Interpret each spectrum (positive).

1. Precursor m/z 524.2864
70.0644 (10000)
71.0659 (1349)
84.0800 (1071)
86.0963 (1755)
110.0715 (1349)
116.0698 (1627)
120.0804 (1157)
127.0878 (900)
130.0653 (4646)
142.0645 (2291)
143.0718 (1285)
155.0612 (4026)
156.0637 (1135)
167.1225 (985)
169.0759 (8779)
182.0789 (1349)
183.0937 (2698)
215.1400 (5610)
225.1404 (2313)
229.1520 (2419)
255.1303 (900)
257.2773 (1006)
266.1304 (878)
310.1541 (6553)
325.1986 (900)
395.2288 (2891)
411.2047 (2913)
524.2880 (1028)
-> Small ions: 155.0612 C10H7N2+, 130.0653 C9H8N+, 120.0804 C8H10N+, 110.0715 C5H8N3+, 86.0963 C5H12N+. RT = 10.4 min

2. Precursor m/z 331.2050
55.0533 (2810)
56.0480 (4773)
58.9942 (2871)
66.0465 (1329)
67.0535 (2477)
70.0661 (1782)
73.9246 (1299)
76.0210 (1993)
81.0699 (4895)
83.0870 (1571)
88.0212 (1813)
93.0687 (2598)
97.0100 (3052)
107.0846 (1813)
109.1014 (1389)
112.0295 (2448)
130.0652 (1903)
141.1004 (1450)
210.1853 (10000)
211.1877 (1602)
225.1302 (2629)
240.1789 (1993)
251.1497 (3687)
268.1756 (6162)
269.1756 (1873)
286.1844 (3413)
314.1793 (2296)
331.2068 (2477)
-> Composition C16H31N2O3S+; not identified further. A better scan would help confirm this. RT = 10.4 min.
Fragment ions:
- m/z 331.2068 precursor
- m/z 314.1793 C16H28NO3S+ (NH3 lost)
- m/z 286.1844 C15H28NO2S+ (CH3NO lost)
- m/z 240.1789 C14H26NS+ (C2H5NO3 lost)
- m/z 225.1302 C13H21OS+
- m/z 210.1853 C13H24NO+
- m/z 130.0652 C9H8N+
- m/z 109.1014 C8H13+
- m/z 97.0100 C5H5S+
- m/z 88.0212 C3H6NS+
- m/z 81.0699 C6H9+
- m/z 76.0210 C2H6NS+
- m/z 70.0661 C4H8N+
- m/z 67.0535 C5H7+
- m/z 58.9942 C2H3S+
- m/z 55.0533 C4H7+

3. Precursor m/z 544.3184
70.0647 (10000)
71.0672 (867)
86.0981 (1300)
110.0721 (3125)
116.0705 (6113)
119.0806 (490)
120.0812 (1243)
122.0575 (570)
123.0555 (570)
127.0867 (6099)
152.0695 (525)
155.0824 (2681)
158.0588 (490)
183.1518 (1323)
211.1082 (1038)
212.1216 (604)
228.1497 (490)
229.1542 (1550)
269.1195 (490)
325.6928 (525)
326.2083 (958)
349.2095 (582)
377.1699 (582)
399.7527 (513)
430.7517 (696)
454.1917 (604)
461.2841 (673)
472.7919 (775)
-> Small ions: 127.0867 C6H11N2O+, 123.0555 C6H7N2O+, 120.0812 C8H10N+, 116.0705 C5H10NO2+, 70.0647 C4H8N+. RT = 10.4 min

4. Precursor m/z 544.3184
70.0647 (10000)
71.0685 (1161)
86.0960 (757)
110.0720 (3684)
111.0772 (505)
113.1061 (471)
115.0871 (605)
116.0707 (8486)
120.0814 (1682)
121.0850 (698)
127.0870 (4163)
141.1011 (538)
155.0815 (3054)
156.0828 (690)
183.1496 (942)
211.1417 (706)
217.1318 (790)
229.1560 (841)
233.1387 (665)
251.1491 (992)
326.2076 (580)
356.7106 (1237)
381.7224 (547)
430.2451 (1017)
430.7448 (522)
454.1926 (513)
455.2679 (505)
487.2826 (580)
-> Small ions: 155.0815 C7H11N2O2+, 127.0870 C6H11N2O+, 120.0814 C8H10N+, 116.0707 C5H10NO2+, 115.0871 C5H11N2O+, 86.0960 C5H12N+, 70.0647 C4H8N+. RT = 10.4 min

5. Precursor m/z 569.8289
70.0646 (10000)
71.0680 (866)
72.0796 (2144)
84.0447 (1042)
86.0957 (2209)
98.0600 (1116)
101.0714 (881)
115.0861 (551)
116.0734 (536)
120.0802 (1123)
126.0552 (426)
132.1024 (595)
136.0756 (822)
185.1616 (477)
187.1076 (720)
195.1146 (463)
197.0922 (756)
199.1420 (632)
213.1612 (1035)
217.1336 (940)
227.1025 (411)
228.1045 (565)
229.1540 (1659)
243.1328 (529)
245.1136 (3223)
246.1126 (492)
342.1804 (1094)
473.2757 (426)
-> Small ions: 136.0756 C8H10NO+, 132.1024 C6H14NO2+, 120.0802 C8H10N+, 115.0861 C5H11N2O+, 101.0714 C4H9N2O+, 98.0600 C5H8NO+, 84.0447 C4H6NO+, 70.0646 C4H8N+. RT = 10.4 min

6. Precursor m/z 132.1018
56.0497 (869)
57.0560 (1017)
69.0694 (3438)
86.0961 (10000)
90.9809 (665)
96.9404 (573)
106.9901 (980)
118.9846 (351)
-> [M+H]+ of C6H13NO2; a weak lead is Isoleucine, CCC(C)C(N)C(=O)O or something close to it. Class: Carboxylic acids and derivatives. RT = 10.4 min.
Fragment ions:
- m/z 86.0961 C5H12N+ (CH2O2 lost)
- m/z 69.0694 C5H9+ (CH5NO2 lost)
- m/z 56.0497 C3H6N+ (C3H8O2 lost)
Structure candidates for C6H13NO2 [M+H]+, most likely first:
- Isoleucine, CCC(C)C(N)C(=O)O, p=0.37
- other, p=0.63

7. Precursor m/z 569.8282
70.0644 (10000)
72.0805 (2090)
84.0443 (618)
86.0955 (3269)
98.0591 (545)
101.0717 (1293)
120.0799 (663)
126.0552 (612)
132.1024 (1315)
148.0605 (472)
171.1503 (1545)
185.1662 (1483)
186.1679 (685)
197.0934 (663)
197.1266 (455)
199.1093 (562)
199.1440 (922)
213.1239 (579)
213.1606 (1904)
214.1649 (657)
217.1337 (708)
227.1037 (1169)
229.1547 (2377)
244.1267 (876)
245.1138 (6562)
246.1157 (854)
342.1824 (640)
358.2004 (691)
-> Small ions: 132.1024 C6H14NO2+, 126.0552 C6H8NO2+, 101.0717 C4H9N2O+, 84.0443 C4H6NO+, 72.0805 C4H10N+. RT = 10.4 min

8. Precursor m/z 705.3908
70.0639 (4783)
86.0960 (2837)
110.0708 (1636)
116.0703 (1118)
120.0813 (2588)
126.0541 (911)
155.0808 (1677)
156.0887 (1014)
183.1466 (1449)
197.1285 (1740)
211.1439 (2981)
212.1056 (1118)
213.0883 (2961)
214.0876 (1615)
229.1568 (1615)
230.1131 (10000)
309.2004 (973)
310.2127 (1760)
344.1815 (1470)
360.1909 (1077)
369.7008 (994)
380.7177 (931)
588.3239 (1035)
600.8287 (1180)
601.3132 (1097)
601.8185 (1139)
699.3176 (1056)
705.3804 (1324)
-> Small ions: 120.0813 C8H10N+, 116.0703 C5H10NO2+, 110.0708 C5H8N3+, 86.0960 C5H12N+. RT = 10.5 min

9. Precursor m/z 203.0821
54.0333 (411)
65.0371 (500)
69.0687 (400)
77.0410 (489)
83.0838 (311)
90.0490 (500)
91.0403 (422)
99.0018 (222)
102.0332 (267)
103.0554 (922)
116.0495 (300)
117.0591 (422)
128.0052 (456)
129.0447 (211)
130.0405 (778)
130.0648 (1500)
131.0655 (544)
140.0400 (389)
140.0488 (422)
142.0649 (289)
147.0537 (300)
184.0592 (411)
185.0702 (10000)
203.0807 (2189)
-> Tentatively Vasicinone, O=c1c2ccccc2nc2n1CCC2O (C11H10N2O2, [M+H]+). A better scan would help confirm this. RT = 10.5 min.
Fragment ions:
- m/z 203.0807 precursor
- m/z 185.0702 C11H9N2O+ (H2O lost)
- m/z 140.0488 C10H6N+ (CH5NO2 lost)
- m/z 130.0648 C9H8N+ (C2H3NO2 lost)
- m/z 54.0333 C3H4N+
Structure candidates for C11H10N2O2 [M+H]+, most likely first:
- Vasicinone, O=c1c2ccccc2nc2n1CCC2O, p=0.54
- other, p=0.46

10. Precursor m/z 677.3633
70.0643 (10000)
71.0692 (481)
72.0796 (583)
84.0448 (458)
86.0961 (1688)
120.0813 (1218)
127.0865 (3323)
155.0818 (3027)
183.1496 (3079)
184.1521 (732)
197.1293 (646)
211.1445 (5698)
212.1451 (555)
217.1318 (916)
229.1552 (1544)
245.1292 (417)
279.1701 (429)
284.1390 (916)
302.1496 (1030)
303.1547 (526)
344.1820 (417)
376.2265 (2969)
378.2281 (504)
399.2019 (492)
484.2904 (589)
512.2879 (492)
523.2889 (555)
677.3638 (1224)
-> C36H49N6O7+; most likely C36H48N6O7 as [M+H]+. No structure assigned. Class: Polypeptides. RT = 10.5 min.
Fragment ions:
- m/z 677.3638 precursor
- m/z 523.2889 C24H39N6O7+
- m/z 512.2879 C27H38N5O5+
- m/z 484.2904 C26H38N5O4+
- m/z 399.2019 C21H27N4O4+
- m/z 376.2265 C25H30NO2+
- m/z 344.1820 C15H26N3O6+
- m/z 303.1547 C13H23N2O6+
- m/z 302.1496 C16H20N3O3+
- m/z 284.1390 C16H18N3O2+
- m/z 279.1701 C15H23N2O3+
- m/z 245.1292 C14H17N2O2+
- m/z 229.1552 C11H21N2O3+
- m/z 211.1445 C11H19N2O2+
- m/z 197.1293 C10H17N2O2+
- m/z 183.1496 C10H19N2O+
- m/z 155.0818 C7H11N2O2+
- m/z 127.0865 C6H11N2O+
- m/z 120.0813 C8H10N+
- m/z 86.0961 C5H12N+
- m/z 84.0448 C4H6NO+
- m/z 70.0643 C4H8N+
Structure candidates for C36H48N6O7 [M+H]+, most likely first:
- CC(C)CC(NC(=O)C1CCCN1C(=O)C(Cc1ccccc1)NC(=O)C1CCCN1C(=O)CN)C(=O)NC(Cc1ccccc1)C(=O)O (in silico), p=0.11
- CCC(C)C(NC(=O)C1CCCN1C(=O)C(Cc1ccccc1)NC(=O)C1CCCN1C(=O)CN)C(=O)NC(Cc1ccccc1)C(=O)O (in silico), p=0.05
- other, p=0.84

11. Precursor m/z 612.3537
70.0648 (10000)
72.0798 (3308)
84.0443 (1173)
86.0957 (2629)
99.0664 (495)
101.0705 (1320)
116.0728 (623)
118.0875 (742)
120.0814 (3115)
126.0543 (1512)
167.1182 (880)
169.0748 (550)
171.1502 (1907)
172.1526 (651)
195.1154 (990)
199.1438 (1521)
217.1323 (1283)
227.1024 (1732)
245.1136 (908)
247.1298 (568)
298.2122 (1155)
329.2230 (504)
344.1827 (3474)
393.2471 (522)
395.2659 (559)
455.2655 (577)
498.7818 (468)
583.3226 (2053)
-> Small ions: 167.1182 C9H15N2O+, 120.0814 C8H10N+, 101.0705 C4H9N2O+, 84.0443 C4H6NO+, 70.0648 C4H8N+. RT = 10.5 min

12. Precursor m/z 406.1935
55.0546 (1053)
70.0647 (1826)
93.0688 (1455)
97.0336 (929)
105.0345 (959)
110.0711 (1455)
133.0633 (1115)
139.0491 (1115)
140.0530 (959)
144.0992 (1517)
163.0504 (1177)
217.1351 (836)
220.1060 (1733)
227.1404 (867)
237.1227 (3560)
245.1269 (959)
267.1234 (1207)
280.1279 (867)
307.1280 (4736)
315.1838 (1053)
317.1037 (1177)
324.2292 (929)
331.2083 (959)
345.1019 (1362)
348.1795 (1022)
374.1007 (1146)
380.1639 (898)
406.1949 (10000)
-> Tentative composition C18H29N3NaO6+. This ion alone may not settle the call. RT = 10.5 min.
Fragment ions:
- m/z 406.1949 precursor
- m/z 348.1795 C17H27NNaO5+ (CH2N2O lost)
- m/z 280.1279 C11H19N3NaO4+
- m/z 267.1234 C14H19O5+
- m/z 245.1269 C12H18N2NaO2+
- m/z 237.1227 C12H17N2O3+
- m/z 227.1404 C14H20NaO+
- m/z 220.1060 C9H15N3NaO2+
- m/z 163.0504 C8H7N2O2+
- m/z 110.0711 C5H8N3+
- m/z 105.0345 C7H5O+
- m/z 70.0647 C4H8N+
- m/z 55.0546 C4H7+

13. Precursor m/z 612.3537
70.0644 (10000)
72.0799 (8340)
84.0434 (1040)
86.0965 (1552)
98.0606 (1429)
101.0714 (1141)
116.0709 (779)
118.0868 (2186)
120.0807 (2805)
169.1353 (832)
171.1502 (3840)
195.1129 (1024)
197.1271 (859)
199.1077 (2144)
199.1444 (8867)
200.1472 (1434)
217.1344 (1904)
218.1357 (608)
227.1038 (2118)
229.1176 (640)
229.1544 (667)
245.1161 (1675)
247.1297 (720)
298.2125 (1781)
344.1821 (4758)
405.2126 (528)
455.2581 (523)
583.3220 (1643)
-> Small ions: 120.0807 C8H10N+, 118.0868 C5H12NO2+, 116.0709 C5H10NO2+, 101.0714 C4H9N2O+, 98.0606 C5H8NO+, 86.0965 C5H12N+. RT = 10.5 min

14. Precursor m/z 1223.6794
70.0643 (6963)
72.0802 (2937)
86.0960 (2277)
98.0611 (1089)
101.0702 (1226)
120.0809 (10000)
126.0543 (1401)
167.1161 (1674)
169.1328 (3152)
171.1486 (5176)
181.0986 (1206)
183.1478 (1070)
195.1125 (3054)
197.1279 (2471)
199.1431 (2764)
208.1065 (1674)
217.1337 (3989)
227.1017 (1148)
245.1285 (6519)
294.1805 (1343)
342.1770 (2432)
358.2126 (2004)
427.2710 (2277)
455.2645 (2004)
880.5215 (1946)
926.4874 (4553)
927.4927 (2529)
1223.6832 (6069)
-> Small ions: 120.0809 C8H10N+, 86.0960 C5H12N+, 72.0802 C4H10N+. RT = 10.5 min

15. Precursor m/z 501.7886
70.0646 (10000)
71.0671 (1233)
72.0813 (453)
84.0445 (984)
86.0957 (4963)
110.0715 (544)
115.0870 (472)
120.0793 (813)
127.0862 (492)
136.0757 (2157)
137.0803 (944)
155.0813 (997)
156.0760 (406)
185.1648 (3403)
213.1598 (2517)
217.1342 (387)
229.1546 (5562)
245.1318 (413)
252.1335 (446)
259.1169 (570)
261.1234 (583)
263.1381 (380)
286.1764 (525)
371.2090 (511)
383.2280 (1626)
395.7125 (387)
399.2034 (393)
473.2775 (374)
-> Small ions: 136.0757 C8H10NO+, 110.0715 C5H8N3+, 84.0445 C4H6NO+, 70.0646 C4H8N+. RT = 10.5 min

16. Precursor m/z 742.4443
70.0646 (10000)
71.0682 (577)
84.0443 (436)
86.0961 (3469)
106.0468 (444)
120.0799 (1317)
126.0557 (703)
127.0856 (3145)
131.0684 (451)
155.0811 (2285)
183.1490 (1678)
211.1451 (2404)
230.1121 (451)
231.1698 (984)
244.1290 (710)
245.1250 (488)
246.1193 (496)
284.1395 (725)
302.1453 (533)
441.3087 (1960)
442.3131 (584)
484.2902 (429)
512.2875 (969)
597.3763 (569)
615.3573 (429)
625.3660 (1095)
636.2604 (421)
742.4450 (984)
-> Small ions: 126.0557 C6H8NO2+, 86.0961 C5H12N+, 70.0646 C4H8N+. RT = 10.5 min

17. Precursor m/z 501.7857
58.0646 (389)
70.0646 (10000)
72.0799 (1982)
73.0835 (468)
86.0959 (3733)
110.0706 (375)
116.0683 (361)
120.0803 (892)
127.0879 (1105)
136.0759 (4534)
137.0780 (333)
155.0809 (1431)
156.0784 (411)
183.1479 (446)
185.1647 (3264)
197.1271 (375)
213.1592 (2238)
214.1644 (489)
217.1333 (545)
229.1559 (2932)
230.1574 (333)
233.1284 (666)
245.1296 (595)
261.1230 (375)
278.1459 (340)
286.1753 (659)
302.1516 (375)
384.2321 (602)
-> Small ions: 136.0759 C8H10NO+, 120.0803 C8H10N+, 86.0959 C5H12N+, 70.0646 C4H8N+. RT = 10.5 min

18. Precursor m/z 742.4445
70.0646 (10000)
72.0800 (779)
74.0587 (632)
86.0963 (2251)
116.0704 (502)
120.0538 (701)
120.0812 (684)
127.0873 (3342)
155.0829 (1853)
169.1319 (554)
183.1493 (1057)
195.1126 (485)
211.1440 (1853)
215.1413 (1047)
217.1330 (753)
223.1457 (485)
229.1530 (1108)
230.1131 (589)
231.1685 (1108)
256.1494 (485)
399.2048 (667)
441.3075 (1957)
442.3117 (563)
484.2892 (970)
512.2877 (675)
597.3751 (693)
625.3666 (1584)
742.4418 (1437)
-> Small ions: 127.0873 C6H11N2O+, 120.0812 C8H10N+, 116.0704 C5H10NO2+, 86.0963 C5H12N+, 70.0646 C4H8N+. RT = 10.5 min

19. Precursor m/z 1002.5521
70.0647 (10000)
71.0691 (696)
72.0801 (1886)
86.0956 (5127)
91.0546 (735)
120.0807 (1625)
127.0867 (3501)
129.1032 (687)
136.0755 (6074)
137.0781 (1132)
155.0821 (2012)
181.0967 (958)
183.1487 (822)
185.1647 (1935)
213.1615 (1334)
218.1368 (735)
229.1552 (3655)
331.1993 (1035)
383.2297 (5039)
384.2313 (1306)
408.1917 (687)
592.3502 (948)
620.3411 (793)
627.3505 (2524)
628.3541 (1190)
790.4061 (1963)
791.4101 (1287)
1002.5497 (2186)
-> Tentative composition C49H72N13O10+. RT = 10.5 min.
Fragment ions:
- m/z 1002.5497 precursor
- m/z 229.1552 C11H21N2O3+
- m/z 185.1647 C10H21N2O+
- m/z 183.1487 C10H19N2O+
- m/z 181.0967 C9H13N2O2+
- m/z 155.0821 C7H11N2O2+
- m/z 136.0755 C8H10NO+
- m/z 129.1032 C6H13N2O+
- m/z 127.0867 C6H11N2O+
- m/z 120.0807 C8H10N+
- m/z 91.0546 C7H7+
- m/z 86.0956 C5H12N+
- m/z 72.0801 C4H10N+
- m/z 70.0647 C4H8N+

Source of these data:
Source: Pseudomonas aeruginosa
Instrument: timsTOF Pro
Preparation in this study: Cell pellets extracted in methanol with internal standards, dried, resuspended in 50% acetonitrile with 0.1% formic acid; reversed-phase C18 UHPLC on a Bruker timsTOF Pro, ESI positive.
Strain: isolate ZG8510487
Method: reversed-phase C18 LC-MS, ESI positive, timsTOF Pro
Extract: methanol
Time: grown to OD600 about 2
Medium: LB medium
Material: bacterial cell pellet
Project: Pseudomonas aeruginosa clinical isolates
Keywords: Pseudomonas aeruginosa
MassIVE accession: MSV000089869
